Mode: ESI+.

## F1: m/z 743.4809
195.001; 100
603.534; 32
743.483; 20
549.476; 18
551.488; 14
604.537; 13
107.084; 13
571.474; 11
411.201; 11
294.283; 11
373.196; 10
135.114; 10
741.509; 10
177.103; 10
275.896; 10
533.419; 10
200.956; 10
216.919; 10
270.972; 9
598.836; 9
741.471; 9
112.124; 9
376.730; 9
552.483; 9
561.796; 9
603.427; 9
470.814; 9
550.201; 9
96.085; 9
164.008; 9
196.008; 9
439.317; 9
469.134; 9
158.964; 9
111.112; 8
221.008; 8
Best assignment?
Candidate ion formulas, none certain: C38H73NaO10P+ 0.13. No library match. tR 668 s.

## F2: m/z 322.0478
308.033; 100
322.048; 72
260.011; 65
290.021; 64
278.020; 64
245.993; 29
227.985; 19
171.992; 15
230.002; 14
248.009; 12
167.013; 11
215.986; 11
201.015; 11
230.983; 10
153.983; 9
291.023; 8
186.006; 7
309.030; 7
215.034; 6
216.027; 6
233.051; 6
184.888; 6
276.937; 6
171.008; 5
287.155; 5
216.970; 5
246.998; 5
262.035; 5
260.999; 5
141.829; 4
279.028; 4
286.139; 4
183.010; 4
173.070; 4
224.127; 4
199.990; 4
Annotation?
Neutral losses: CH4O to 290.021. Candidate ion formulas, none certain: C15H13ClNO5+ 0.09. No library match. tR 680 s.

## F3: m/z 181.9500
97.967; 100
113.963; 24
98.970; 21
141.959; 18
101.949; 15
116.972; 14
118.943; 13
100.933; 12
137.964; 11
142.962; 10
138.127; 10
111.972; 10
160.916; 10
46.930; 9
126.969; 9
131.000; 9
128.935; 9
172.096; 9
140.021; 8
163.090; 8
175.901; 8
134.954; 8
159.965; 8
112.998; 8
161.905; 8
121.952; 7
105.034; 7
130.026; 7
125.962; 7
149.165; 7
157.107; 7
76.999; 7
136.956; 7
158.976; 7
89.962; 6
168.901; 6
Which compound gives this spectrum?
Likely inorganic or metal-containing ion. A better scan would help confirm this. tR 731 s.

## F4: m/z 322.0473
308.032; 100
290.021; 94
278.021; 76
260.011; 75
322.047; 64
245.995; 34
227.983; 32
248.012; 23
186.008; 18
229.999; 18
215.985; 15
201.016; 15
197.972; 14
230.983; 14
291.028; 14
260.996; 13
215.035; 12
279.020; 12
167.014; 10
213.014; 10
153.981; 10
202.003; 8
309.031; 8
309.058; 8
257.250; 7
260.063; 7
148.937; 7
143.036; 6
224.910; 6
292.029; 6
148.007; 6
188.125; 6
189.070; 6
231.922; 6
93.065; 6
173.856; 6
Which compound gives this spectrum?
Neutral losses: CH4O to 290.021, C3H9NO2 to 230.983. Candidate ion formulas, none certain: C15H13ClNO5+ 0.09. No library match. tR 777 s.

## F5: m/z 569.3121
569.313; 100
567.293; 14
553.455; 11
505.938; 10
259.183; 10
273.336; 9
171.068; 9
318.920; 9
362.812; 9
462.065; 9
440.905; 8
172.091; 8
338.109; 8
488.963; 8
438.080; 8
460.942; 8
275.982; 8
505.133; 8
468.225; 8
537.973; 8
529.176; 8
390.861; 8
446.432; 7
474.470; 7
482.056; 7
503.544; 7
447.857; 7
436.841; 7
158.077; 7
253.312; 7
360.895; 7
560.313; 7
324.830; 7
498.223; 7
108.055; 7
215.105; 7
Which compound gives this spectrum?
Ion formula probably C24H50NaO13+. This ion alone may not settle the call. tR 809 s.

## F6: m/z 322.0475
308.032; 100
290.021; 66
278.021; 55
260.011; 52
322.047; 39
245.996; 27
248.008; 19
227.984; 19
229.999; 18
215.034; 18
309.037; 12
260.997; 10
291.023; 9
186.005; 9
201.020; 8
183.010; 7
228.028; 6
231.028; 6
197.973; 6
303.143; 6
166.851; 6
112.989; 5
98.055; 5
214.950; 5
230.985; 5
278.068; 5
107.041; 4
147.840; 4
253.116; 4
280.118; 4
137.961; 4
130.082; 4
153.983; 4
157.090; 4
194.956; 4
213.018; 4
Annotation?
Neutral losses: CH4O to 290.021. Candidate ion formulas, none certain: C15H13ClNO5+ 0.19. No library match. tR 841 s.

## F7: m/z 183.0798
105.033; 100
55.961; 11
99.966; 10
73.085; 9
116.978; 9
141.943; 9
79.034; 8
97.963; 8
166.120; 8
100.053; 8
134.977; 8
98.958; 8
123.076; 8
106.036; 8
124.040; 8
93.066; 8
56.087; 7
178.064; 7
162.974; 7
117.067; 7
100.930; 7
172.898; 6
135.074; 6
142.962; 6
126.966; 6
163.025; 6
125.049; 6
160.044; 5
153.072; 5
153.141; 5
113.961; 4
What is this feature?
Tentatively Benzophenone, O=C(c1ccccc1)c1ccccc1 (C13H10O, [M+H]+). Likely class: Benzene and substituted derivatives. A better scan would help confirm this. tR 857 s.
Candidates for C13H10O [M+H]+, with the chance of each: Benzophenone, O=C(c1ccccc1)c1ccccc1 0.70 | 1-phenylhepta-3,5-diyn-1-one, CC#CC#CCC(=O)c1ccccc1 0.06 | 2-cyclopenta-2,4-dien-1-ylidene-1-phenylethanone, O=C(C=C1C=CC=C1)c1ccccc1 0.04 | C=C1C=CC=C1C(=O)c1ccccc1 (in silico) 0.03 | other 0.17
Assigned peaks: 105.033 = C7H5O+

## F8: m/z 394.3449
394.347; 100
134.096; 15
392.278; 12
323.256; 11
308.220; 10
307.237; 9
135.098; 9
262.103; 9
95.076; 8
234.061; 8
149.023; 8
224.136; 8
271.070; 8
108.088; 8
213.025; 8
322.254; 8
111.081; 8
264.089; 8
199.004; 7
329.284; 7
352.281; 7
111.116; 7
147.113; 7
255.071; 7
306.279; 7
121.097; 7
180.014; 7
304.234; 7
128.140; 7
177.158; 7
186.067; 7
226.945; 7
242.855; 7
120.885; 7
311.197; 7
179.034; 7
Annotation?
Ion formula probably C28H44N+. A better scan would help confirm this. tR 890 s.

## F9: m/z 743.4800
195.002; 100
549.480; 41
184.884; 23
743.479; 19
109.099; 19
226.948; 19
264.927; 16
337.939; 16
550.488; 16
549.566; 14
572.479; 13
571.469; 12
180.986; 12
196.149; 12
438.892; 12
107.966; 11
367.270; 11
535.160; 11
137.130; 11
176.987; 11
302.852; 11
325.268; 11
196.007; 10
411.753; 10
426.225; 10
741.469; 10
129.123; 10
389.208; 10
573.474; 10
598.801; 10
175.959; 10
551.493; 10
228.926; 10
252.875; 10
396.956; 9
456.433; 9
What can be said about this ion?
Ion C38H73NaO10P+, likely [M+Na]+ of C38H73O10P; structure open. tR 901 s.
Assigned peaks: 743.479 = precursor | 195.002 = C3H9NaO6P+ | 180.986 = C2H7NaO6P+

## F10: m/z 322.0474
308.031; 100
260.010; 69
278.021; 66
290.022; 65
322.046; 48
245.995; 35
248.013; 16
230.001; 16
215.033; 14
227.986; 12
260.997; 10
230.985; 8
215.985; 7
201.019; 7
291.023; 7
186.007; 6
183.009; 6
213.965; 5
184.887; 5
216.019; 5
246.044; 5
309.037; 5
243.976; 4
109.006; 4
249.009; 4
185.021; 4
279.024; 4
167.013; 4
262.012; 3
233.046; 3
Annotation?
Neutral losses: CH4O to 290.022. Candidate ion formulas, none certain: C13H12N3O5S+ 0.09. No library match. tR 903 s.

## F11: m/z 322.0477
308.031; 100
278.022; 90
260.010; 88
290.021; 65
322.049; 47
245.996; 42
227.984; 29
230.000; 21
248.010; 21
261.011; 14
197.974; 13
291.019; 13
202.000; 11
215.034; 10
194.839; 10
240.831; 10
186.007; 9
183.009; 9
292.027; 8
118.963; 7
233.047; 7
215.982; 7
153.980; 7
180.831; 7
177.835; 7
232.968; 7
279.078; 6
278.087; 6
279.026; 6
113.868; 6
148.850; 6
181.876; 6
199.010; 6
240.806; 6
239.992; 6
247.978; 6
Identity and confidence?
Neutral losses: CH4O to 290.021. Candidate ion formulas, none certain: C13H12N3O5S+ 0.17. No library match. tR 935 s.

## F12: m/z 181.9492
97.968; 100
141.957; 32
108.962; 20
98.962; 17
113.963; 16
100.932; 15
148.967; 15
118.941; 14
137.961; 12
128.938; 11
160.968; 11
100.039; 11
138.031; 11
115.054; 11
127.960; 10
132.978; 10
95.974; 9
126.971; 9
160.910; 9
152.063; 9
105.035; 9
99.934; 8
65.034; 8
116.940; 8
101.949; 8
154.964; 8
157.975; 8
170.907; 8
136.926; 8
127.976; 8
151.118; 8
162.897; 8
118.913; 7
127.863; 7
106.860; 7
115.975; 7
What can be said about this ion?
Likely inorganic or metal-containing ion. A better scan would help confirm this. tR 967 s.

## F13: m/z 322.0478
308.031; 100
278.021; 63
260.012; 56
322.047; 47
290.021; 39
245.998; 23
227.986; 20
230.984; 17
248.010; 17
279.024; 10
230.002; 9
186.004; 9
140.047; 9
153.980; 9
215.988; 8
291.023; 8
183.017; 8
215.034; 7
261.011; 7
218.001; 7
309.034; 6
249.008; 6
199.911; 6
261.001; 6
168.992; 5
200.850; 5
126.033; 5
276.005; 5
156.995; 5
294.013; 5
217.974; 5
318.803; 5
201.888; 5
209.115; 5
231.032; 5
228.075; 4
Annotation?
Neutral losses: CH4O to 290.021, C3H9NO2 to 230.984. Candidate ion formulas, none certain: C13H12N3O5S+ 0.39. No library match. tR 969 s.

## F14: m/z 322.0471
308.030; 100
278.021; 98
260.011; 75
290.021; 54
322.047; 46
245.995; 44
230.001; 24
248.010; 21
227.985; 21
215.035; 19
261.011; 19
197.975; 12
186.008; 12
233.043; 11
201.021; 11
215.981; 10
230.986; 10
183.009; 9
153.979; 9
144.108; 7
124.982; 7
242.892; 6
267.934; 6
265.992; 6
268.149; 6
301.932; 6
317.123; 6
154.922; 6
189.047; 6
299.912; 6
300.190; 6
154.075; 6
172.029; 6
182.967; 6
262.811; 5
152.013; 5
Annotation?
Neutral losses: CH4O to 290.021. Candidate ion formulas, none certain: C13H12N3O5S+ 0.10. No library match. tR 1001 s.

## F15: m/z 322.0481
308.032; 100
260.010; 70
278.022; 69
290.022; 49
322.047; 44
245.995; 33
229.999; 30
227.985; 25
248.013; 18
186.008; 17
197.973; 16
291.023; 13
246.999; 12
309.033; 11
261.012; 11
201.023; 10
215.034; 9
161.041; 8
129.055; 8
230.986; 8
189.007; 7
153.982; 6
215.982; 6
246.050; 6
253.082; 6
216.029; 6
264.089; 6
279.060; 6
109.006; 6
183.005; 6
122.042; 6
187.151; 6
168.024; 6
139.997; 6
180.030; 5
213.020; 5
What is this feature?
Neutral losses: CH4O to 290.022. Candidate ion formulas, none certain: C13H12N3O5S+ 0.45. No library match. tR 1032 s.

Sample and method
Mass spectrometer: maXis
Run type: blank
Project: Cave Bacteria Metabolic Profiling
